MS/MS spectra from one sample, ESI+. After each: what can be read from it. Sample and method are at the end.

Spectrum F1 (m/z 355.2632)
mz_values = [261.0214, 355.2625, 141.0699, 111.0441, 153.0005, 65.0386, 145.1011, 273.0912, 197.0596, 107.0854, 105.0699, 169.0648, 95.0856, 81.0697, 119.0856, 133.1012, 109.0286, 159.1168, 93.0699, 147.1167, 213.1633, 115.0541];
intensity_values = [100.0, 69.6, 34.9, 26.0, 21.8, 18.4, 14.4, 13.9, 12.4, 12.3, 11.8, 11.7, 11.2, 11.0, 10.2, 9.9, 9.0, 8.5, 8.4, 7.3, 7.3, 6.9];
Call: Composition C24H35O2+; not identified further. Class: Steroids and steroid derivatives. This scan alone may not settle the call. Retention 6.2 min.
Annotated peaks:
- 65.0386: C5H5+
- 81.0697: C6H9+
- 93.0699: C7H9+
- 95.0856: C7H11+
- 105.0699: C8H9+
- 107.0854: C8H11+
- 109.0286: C6H5O2+
- 111.0441: C6H7O2+
- 115.0541: C9H7+
- 119.0856: C9H11+
- 133.1012: C10H13+
- 141.0699: C11H9+
- 145.1011: C11H13+
- 147.1167: C11H15+
- 159.1168: C12H15+
- 169.0648: C12H9O+
- 213.1633: C16H21+
- 355.2625: C24H35O2+ precursor

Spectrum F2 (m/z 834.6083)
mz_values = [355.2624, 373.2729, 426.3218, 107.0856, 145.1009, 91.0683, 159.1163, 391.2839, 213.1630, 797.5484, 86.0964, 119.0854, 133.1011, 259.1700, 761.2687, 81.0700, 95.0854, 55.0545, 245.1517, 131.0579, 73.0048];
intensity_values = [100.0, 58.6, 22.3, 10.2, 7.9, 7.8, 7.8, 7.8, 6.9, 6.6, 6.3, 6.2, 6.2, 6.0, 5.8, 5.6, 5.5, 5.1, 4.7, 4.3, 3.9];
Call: Likely Cygnocholic acid, CC(CCC(=O)O)C1CC(O)C2C3C(O)CC4CC(O)CCC4(C)C3CCC12C or a close isomer (C24H40O5, [2M+NH4]+). Class: Steroids and steroid derivatives. This ion alone may not settle the call. Retention 6.2 min.
Annotated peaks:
- 55.0545: C4H7+
- 81.0700: C6H9+
- 86.0964: C5H12N+
- 95.0854: C7H11+
- 107.0856: C8H11+
- 119.0854: C9H11+
- 133.1011: C10H13+
- 145.1009: C11H13+
- 159.1163: C12H15+
- 213.1630: C16H21+
- 259.1700: C17H23O2+
- 355.2624: C24H35O2+
- 373.2729: C24H37O3+
- 391.2839: C24H39O4+
- 426.3218: C24H44NO5+

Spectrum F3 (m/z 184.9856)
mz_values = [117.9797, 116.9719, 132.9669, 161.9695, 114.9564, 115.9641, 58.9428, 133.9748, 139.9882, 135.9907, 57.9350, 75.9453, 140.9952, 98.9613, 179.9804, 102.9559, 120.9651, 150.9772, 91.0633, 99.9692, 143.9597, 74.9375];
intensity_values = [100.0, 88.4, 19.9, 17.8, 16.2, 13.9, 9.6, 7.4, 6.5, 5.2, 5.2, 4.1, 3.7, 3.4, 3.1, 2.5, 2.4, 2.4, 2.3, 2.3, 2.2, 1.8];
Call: Reads as inorganic or metal-containing ion. Retention 6.2 min.

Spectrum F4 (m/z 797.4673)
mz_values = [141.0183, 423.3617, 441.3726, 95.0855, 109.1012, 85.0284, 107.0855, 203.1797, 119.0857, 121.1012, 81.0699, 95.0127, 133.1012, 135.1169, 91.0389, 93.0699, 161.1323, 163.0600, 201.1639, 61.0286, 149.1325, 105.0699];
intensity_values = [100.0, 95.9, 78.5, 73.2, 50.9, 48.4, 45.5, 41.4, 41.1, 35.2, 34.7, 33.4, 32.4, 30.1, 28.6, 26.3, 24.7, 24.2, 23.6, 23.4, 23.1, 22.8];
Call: [M+H]+ of C42H68O14; a weak lead is Soyasaponin III, CC1(C)CC(O)C2(C)CCC3(C)C(=CCC4C5(C)CCC(OC6OC(C(=O)O)C(O)C(O)C6OC6OC(CO)C(O)C(O)C6O)C(C)(CO)C5CCC43C)C2C1 or something close to it. Retention 6.2 min.
Possible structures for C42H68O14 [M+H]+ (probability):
- Soyasaponin III, CC1(C)CC(O)C2(C)CCC3(C)C(=CCC4C5(C)CCC(OC6OC(C(=O)O)C(O)C(O)C6OC6OC(CO)C(O)C(O)C6O)C(C)(CO)C5CCC43C)C2C1, p=29%
- something else, p=71%
Annotated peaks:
- 61.0286: C2H5O2+
- 81.0699: C6H9+
- 85.0284: C4H5O2+
- 91.0389: C3H7O3+
- 93.0699: C7H9+
- 95.0127: C5H3O2+
- 95.0855: C7H11+
- 105.0699: C8H9+
- 107.0855: C8H11+
- 109.1012: C8H13+
- 119.0857: C9H11+
- 121.1012: C9H13+
- 133.1012: C10H13+
- 135.1169: C10H15+
- 141.0183: C6H5O4+
- 149.1325: C11H17+
- 161.1323: C12H17+
- 163.0600: C6H11O5+
- 201.1639: C15H21+
- 203.1797: C15H23+
- 423.3617: C30H47O+
- 441.3726: C30H49O2+

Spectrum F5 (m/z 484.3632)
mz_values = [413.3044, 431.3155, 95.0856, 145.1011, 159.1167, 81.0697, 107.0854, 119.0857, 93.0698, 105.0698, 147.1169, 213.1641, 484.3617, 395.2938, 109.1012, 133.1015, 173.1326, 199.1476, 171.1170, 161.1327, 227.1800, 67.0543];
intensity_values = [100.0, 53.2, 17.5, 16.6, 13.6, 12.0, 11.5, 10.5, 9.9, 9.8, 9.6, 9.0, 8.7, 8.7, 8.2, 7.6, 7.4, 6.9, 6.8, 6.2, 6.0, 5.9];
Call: Likely formula C27H46O6 ([M+NH4]+, ion C27H50NO6+). Retention 6.2 min.
Possible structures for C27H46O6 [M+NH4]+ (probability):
- CC(CCC(O)C(C)C(=O)O)C1CCC2C3C(O)CC4CC(O)CCC4(C)C3CC(O)C12C, p=16%
- CC(CCCC(CO)C(=O)O)C1CCC2C3C(O)CC4CC(O)CCC4(C)C3CC(O)C12C, p=15%
- CC(CC(O)CC(C)C1CCC2C3C(O)CC4CC(O)CCC4(C)C3CC(O)C12C)C(=O)O, p=9%
- CC(CCCC(C)C1CCC2C3C(O)C(O)C4CC(O)CCC4(C)C3CC(O)C12C)C(=O)O, p=4%
- CC(CCC(O)C(C)C1CCC2C3C(O)CC4CC(O)CCC4(C)C3CC(O)C12C)C(=O)O, p=3%
- something else, p=53%
Annotated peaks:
- 67.0543: C5H7+
- 81.0697: C6H9+
- 93.0698: C7H9+
- 95.0856: C7H11+
- 105.0698: C8H9+
- 107.0854: C8H11+
- 109.1012: C8H13+
- 119.0857: C9H11+
- 133.1015: C10H13+
- 145.1011: C11H13+
- 147.1169: C11H15+
- 159.1167: C12H15+
- 161.1327: C12H17+
- 171.1170: C13H15+
- 173.1326: C13H17+
- 199.1476: C15H19+
- 213.1641: C16H21+
- 227.1800: C17H23+
- 395.2938: C27H39O2+ loss of H11NO4
- 413.3044: C27H41O3+ loss of H9NO3
- 431.3155: C27H43O4+ loss of 2 H2O + NH3
- 484.3617: C27H50NO6+ precursor

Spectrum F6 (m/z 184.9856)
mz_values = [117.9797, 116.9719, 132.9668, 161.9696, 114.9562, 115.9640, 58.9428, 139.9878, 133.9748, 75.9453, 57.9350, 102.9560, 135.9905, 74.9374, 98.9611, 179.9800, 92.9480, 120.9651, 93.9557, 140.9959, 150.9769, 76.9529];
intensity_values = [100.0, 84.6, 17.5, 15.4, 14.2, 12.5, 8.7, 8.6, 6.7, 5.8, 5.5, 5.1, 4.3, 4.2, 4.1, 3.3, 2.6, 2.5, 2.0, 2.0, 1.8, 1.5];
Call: Reads as inorganic or metal-containing ion. Retention 6.3 min.

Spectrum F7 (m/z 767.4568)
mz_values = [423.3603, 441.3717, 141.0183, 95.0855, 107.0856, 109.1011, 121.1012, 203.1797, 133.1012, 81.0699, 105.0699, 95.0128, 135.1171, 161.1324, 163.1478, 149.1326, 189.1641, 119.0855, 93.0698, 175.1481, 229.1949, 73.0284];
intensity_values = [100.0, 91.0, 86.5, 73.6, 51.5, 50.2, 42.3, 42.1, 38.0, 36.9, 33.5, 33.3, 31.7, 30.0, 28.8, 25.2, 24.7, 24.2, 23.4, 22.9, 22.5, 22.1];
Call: Composition C41H67O13+; not identified further. Retention 6.3 min.
Annotated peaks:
- 73.0284: C3H5O2+
- 81.0699: C6H9+
- 93.0698: C7H9+
- 95.0128: C5H3O2+
- 95.0855: C7H11+
- 105.0699: C8H9+
- 107.0856: C8H11+
- 109.1011: C8H13+
- 119.0855: C9H11+
- 121.1012: C9H13+
- 133.1012: C10H13+
- 135.1171: C10H15+
- 141.0183: C6H5O4+
- 149.1326: C11H17+
- 161.1324: C12H17+
- 163.1478: C12H19+
- 175.1481: C13H19+
- 189.1641: C14H21+
- 203.1797: C15H23+
- 229.1949: C17H25+
- 441.3717: C30H49O2+

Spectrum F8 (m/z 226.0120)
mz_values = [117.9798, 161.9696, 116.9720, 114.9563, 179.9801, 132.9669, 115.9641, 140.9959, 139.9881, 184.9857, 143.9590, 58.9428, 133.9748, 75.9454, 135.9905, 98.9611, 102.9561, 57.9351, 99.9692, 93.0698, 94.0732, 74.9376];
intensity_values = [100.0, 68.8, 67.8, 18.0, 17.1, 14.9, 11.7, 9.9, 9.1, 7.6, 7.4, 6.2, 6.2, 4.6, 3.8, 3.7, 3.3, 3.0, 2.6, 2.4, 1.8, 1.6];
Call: Reads as inorganic or metal-containing ion. Retention 6.3 min.

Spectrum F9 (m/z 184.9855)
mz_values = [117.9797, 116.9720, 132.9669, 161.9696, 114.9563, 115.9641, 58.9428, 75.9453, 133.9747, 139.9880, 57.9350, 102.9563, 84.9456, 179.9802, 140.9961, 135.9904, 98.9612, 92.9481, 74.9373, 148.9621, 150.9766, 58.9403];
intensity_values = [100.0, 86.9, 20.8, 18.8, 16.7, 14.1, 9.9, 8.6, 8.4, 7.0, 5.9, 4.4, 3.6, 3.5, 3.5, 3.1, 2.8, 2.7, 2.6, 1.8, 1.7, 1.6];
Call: Reads as inorganic or metal-containing ion. Retention 6.3 min.

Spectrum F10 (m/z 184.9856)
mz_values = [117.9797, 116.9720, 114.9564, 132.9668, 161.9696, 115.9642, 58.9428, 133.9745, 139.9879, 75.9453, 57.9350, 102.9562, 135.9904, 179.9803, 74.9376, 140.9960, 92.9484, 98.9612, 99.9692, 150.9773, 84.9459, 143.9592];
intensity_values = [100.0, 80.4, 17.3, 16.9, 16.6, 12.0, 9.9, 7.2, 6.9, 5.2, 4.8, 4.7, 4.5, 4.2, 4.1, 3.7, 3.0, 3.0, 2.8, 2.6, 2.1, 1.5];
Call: Reads as inorganic or metal-containing ion. Retention 6.4 min.

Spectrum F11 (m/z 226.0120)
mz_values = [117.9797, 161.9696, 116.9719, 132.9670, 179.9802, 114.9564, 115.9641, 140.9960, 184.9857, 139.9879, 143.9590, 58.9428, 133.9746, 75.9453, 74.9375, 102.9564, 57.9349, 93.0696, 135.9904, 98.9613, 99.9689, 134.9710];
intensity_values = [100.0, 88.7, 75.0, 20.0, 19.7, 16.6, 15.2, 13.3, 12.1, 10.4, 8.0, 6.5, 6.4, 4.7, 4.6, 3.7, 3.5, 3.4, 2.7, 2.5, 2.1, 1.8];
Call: Reads as inorganic or metal-containing ion. Retention 6.4 min.

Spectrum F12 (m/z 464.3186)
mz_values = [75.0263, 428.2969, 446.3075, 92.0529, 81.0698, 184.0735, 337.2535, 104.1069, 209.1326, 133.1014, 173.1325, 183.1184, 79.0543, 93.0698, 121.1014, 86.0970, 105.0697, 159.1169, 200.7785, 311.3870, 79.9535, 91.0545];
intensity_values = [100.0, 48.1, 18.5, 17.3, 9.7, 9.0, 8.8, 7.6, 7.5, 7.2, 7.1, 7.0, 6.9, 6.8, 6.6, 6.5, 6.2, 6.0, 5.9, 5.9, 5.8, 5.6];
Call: Best ion formula, uncertain: C27H46NO3S+. Retention 6.4 min.
Annotated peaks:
- 75.0263: C3H7S+
- 79.0543: C6H7+
- 81.0698: C6H9+
- 86.0970: C5H12N+
- 91.0545: C7H7+
- 92.0529: C3H10NS+
- 93.0698: C7H9+
- 104.1069: C5H14NO+
- 105.0697: C8H9+
- 121.1014: C9H13+
- 133.1014: C10H13+
- 159.1169: C12H15+
- 173.1325: C13H17+
- 209.1326: C16H17+
- 337.2535: C24H33O+
- 428.2969: C27H42NOS+ loss of 2 H2O
- 446.3075: C27H44NO2S+ loss of H2O

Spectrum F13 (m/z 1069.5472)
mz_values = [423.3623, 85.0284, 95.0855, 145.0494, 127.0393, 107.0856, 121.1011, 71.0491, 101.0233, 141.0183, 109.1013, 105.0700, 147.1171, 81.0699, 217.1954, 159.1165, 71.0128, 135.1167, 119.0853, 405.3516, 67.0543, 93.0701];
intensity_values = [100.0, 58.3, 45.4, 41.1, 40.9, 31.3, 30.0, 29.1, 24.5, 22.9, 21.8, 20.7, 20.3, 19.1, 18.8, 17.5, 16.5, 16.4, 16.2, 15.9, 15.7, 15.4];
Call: Best ion formula, uncertain: C52H90KN2O14S2+. This ion alone may not settle the call. Retention 6.4 min.
Annotated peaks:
- 67.0543: C5H7+
- 71.0128: C3H3O2+
- 71.0491: C4H7O+
- 81.0699: C6H9+
- 85.0284: C4H5O2+
- 93.0701: C7H9+
- 95.0855: C7H11+
- 101.0233: C4H5O3+
- 105.0700: C8H9+
- 107.0856: C8H11+
- 109.1013: C8H13+
- 119.0853: C9H11+
- 121.1011: C9H13+
- 127.0393: C6H7O3+
- 135.1167: C10H15+
- 141.0183: C6H5O4+
- 145.0494: C6H9O4+
- 147.1171: C11H15+
- 159.1165: C12H15+
- 217.1954: C16H25+
- 423.3623: C30H47O+

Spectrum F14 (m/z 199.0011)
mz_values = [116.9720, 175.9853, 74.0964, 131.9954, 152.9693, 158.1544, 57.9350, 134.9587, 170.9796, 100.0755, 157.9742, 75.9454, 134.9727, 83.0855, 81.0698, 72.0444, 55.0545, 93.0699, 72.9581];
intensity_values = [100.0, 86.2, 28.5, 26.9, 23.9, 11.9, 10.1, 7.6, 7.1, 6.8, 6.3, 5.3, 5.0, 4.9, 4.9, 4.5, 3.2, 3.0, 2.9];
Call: Reads as inorganic or metal-containing ion. Retention 6.4 min.

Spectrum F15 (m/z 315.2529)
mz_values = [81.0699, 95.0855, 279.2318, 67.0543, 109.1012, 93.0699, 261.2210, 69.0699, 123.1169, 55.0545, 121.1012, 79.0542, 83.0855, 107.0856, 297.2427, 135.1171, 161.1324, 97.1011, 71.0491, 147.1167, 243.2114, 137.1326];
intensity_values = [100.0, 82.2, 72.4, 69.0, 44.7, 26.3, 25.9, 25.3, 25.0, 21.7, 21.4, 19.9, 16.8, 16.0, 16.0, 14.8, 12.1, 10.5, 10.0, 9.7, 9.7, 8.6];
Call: A weak lead: FA 18:1;O2, C18H34O4, [M+H]+. Retention 6.4 min.
Annotated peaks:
- 55.0545: C4H7+
- 67.0543: C5H7+
- 69.0699: C5H9+
- 71.0491: C4H7O+
- 79.0542: C6H7+
- 81.0699: C6H9+
- 83.0855: C6H11+
- 93.0699: C7H9+
- 95.0855: C7H11+
- 97.1011: C7H13+
- 107.0856: C8H11+
- 109.1012: C8H13+
- 121.1012: C9H13+
- 123.1169: C9H15+
- 135.1171: C10H15+
- 137.1326: C10H17+
- 147.1167: C11H15+
- 161.1324: C12H17+
- 243.2114: C18H27+ loss of H8O4
- 261.2210: C18H29O+ loss of 3 H2O
- 279.2318: C18H31O2+ loss of 2 H2O
- 297.2427: C18H33O3+ loss of H2O

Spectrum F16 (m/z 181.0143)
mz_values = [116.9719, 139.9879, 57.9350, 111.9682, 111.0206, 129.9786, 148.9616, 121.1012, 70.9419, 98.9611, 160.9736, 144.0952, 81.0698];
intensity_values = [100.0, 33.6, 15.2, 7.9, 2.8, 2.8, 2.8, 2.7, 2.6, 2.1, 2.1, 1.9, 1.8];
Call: Reads as inorganic or metal-containing ion. Retention 6.4 min.

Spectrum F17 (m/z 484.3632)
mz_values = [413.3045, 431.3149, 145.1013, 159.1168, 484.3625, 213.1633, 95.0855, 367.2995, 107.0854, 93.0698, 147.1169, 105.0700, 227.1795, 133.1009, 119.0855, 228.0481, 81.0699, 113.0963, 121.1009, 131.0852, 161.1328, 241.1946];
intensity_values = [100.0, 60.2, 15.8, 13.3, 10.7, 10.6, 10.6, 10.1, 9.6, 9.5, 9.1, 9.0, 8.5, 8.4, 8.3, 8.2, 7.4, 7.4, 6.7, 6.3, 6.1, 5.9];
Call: Likely formula C27H46O6 ([M+NH4]+, ion C27H50NO6+). Class: Steroids and steroid derivatives. Retention 6.4 min.
Possible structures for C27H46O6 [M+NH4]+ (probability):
- CC(CCC(O)C(C)C(=O)O)C1CCC2C3C(O)CC4CC(O)CCC4(C)C3CC(O)C12C, p=16%
- CC(CCCC(CO)C(=O)O)C1CCC2C3C(O)CC4CC(O)CCC4(C)C3CC(O)C12C, p=15%
- CC(CC(O)CC(C)C1CCC2C3C(O)CC4CC(O)CCC4(C)C3CC(O)C12C)C(=O)O, p=9%
- CC(CCCC(C)C1CCC2C3C(O)C(O)C4CC(O)CCC4(C)C3CC(O)C12C)C(=O)O, p=4%
- CC(CCC(O)C(C)C1CCC2C3C(O)CC4CC(O)CCC4(C)C3CC(O)C12C)C(=O)O, p=3%
- something else, p=53%
Annotated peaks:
- 81.0699: C6H9+
- 93.0698: C7H9+
- 95.0855: C7H11+
- 105.0700: C8H9+
- 107.0854: C8H11+
- 113.0963: C7H13O+
- 119.0855: C9H11+
- 121.1009: C9H13+
- 131.0852: C10H11+
- 133.1009: C10H13+
- 145.1013: C11H13+
- 147.1169: C11H15+
- 159.1168: C12H15+
- 161.1328: C12H17+
- 213.1633: C16H21+
- 227.1795: C17H23+
- 241.1946: C18H25+
- 367.2995: C26H39O+
- 413.3045: C27H41O3+ loss of H9NO3
- 431.3149: C27H43O4+ loss of 2 H2O + NH3
- 484.3625: C27H50NO6+ precursor

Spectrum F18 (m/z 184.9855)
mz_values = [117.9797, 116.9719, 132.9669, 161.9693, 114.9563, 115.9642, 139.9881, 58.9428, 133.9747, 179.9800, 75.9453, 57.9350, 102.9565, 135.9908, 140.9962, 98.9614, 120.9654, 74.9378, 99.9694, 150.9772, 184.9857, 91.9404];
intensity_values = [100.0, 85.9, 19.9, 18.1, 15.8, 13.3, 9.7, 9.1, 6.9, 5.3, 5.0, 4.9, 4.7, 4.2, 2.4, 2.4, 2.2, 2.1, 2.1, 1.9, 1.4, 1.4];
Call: Reads as inorganic or metal-containing ion. Retention 6.4 min.

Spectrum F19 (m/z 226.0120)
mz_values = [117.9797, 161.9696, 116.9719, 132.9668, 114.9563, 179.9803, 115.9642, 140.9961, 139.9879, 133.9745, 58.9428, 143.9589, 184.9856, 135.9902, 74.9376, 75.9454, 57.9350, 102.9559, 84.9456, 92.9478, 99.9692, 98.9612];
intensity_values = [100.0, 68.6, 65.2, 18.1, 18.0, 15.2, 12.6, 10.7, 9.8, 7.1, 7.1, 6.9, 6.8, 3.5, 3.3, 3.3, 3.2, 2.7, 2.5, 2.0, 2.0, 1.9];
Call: Reads as inorganic or metal-containing ion. Retention 6.4 min.

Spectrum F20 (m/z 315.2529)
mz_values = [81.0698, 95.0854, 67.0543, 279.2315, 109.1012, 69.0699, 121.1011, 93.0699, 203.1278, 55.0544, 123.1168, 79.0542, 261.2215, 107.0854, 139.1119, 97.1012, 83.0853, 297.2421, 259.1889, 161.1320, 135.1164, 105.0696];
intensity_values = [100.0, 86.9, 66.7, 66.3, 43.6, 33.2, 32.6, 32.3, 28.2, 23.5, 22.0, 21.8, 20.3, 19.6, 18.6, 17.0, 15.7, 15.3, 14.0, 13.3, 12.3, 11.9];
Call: A weak lead: FA 18:1;O2, C18H34O4, [M+H]+. Retention 6.5 min.
Annotated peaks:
- 55.0544: C4H7+
- 67.0543: C5H7+
- 69.0699: C5H9+
- 79.0542: C6H7+
- 81.0698: C6H9+
- 83.0853: C6H11+
- 93.0699: C7H9+
- 95.0854: C7H11+
- 97.1012: C7H13+
- 105.0696: C8H9+
- 107.0854: C8H11+
- 109.1012: C8H13+
- 121.1011: C9H13+
- 123.1168: C9H15+
- 135.1164: C10H15+
- 139.1119: C9H15O+
- 161.1320: C12H17+
- 203.1278: C10H19O4+
- 261.2215: C18H29O+ loss of 3 H2O
- 279.2315: C18H31O2+ loss of 2 H2O
- 297.2421: C18H33O3+ loss of H2O

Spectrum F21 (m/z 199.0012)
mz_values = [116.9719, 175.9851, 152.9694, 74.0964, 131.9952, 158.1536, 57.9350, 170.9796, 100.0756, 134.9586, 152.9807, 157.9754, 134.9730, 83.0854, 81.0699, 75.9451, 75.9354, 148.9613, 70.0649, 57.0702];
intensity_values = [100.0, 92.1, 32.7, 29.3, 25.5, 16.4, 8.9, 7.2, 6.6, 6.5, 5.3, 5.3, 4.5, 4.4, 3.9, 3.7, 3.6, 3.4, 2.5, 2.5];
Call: Reads as inorganic or metal-containing ion. Retention 6.5 min.

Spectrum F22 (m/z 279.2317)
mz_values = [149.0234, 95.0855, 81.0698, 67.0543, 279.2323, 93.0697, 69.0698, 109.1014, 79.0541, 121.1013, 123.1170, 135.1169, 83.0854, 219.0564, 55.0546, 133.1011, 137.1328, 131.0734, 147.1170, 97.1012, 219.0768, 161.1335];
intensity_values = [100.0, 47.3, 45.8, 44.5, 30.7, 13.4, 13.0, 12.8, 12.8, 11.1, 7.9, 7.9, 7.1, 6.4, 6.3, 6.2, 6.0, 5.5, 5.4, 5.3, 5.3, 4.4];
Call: Composition C18H31O2+; not identified further. Possibly formed in the source. Retention 6.5 min.
Annotated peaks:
- 55.0546: C4H7+
- 67.0543: C5H7+
- 69.0698: C5H9+
- 79.0541: C6H7+
- 81.0698: C6H9+
- 83.0854: C6H11+
- 93.0697: C7H9+
- 95.0855: C7H11+
- 97.1012: C7H13+
- 109.1014: C8H13+
- 121.1013: C9H13+
- 123.1170: C9H15+
- 133.1011: C10H13+
- 135.1169: C10H15+
- 137.1328: C10H17+
- 147.1170: C11H15+
- 279.2323: C18H31O2+ precursor

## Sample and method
Organism: Mus musculus
Instrument: Q Exactive
Study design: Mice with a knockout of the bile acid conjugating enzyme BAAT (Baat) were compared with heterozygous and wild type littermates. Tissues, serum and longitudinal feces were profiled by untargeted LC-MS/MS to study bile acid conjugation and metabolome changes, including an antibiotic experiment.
Material: cecum
Extract: 70% methanol
Title: BAAT knockout mouse metabolome
Keywords: Mouse, bile acid, BAAT
Repository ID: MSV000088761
